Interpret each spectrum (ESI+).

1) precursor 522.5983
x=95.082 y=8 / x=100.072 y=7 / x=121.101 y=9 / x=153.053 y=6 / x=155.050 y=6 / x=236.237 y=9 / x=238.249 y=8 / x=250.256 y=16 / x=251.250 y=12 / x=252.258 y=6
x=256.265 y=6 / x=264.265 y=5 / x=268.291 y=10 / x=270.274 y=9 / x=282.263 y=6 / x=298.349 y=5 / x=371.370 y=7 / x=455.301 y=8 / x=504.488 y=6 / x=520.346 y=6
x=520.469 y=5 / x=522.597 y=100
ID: Best ion formula, uncertain: C36H76N+. A better scan would help confirm this. tR 459 s.

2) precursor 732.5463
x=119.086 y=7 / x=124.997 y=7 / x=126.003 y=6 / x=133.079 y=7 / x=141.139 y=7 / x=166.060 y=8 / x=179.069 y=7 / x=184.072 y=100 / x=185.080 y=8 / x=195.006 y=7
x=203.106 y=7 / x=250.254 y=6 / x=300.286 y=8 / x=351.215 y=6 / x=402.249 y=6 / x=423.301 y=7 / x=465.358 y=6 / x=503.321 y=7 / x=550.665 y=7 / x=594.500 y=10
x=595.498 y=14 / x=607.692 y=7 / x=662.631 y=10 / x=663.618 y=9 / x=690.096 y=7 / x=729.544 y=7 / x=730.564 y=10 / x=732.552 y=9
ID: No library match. Formula: undetermined. Small ions: 166.060 C7H8N3O2+, 141.139 C8H17N2+. tR 465 s.

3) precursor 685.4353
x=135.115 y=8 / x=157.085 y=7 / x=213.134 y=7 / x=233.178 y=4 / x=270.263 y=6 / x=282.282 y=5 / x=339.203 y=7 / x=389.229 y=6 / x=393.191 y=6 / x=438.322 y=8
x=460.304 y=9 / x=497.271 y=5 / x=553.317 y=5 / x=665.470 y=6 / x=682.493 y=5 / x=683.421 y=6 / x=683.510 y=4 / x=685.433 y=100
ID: Best ion formula, uncertain: C42H63NaO4P+. Another ion of the same compound would help confirm this. tR 469 s.

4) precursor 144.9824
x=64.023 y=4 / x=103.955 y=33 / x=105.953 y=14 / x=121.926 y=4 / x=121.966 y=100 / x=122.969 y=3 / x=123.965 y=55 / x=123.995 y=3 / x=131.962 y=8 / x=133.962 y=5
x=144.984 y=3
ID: Likely inorganic or metal-containing ion. tR 470 s.

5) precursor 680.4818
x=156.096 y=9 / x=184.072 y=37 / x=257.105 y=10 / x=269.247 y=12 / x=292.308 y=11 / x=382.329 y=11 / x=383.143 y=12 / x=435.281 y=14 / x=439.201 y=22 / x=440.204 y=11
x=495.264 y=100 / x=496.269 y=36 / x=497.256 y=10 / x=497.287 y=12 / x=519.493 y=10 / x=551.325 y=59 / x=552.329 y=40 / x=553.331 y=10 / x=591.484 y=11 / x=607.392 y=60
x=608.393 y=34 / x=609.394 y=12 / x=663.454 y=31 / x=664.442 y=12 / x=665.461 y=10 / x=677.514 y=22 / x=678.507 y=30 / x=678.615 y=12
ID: Best ion formula, uncertain: C42H67NO4P+. tR 473 s.

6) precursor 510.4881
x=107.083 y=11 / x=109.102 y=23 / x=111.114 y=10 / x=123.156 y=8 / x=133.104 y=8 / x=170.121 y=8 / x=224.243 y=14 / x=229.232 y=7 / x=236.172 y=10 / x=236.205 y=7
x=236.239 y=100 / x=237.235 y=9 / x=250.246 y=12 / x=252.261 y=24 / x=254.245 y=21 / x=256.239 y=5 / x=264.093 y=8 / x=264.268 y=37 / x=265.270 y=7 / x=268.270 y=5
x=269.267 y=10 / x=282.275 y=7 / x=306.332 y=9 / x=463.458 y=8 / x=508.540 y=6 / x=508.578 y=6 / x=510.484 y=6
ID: Best ion formula, uncertain: C32H64NO3+. tR 475 s.

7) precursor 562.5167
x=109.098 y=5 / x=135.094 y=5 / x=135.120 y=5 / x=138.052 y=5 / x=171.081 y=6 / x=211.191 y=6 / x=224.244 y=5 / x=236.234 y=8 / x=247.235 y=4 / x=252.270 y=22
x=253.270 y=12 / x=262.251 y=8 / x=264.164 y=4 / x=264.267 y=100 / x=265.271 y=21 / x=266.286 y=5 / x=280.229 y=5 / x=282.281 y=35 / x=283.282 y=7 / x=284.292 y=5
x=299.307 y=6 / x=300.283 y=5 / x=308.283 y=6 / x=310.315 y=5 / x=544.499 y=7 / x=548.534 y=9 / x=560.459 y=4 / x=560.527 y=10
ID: Likely formula C36H67NO3 ([M+H]+, ion C36H68NO3+). A better scan would help confirm this. tR 476 s.
Fragment ions: 264.267 C18H34N+; 262.251 C18H32N+

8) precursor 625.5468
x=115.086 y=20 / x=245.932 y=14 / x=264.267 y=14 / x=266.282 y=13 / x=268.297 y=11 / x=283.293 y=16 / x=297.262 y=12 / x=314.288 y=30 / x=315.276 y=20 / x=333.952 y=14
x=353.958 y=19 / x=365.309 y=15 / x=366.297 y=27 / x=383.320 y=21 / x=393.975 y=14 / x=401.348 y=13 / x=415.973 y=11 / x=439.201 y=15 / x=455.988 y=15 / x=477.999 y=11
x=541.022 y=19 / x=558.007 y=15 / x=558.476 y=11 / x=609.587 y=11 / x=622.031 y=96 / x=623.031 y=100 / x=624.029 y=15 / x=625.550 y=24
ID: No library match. Formula: undetermined. Small ions: 115.086 C5H11N2O+. tR 478 s.

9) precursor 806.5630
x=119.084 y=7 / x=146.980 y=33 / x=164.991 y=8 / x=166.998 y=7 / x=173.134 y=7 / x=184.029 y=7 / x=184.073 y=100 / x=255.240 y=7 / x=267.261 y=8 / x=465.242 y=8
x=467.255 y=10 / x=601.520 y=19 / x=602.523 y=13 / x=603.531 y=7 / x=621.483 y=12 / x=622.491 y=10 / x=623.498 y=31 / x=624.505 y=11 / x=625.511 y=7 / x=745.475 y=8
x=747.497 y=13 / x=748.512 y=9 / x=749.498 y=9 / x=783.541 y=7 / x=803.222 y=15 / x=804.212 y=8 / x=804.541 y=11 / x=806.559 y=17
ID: Best ion formula, uncertain: C44H82NNaO8P+. A better scan would help confirm this. tR 480 s.
Fragment ions: 806.559 C44H82NNaO8P+ precursor; 624.505 C35H72NNaO4P+; 601.520 C42H67NO+•; 467.255 C25H40O6P+; 164.991 C2H7NaO5P+; 146.980 C2H5NaO4P+; 119.084 C9H11+

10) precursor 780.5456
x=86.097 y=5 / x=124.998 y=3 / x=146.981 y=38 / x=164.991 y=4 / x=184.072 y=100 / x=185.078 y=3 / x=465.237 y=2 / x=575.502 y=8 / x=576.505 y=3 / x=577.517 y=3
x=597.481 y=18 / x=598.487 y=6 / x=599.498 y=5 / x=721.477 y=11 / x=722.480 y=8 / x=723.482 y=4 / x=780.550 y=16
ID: Best ion formula, uncertain: C42H80NNaO8P+. Class: Glycerophospholipids. tR 482 s.
Fragment ions: 780.550 C42H80NNaO8P+ precursor; 721.477 C39H71NaO8P+; 599.498 C37H68NaO4+; 575.502 C37H67O4+; 146.981 C2H5NaO4P+; 86.097 C5H12N+

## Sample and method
Source: Mus musculus
MS platform: impact
Genotype: ApoE knockout
Material: feces
Title: ApoE-Knockout Mice Hypoxia Antibiotics
Keywords: Fecal, Mouse, Hypoxia
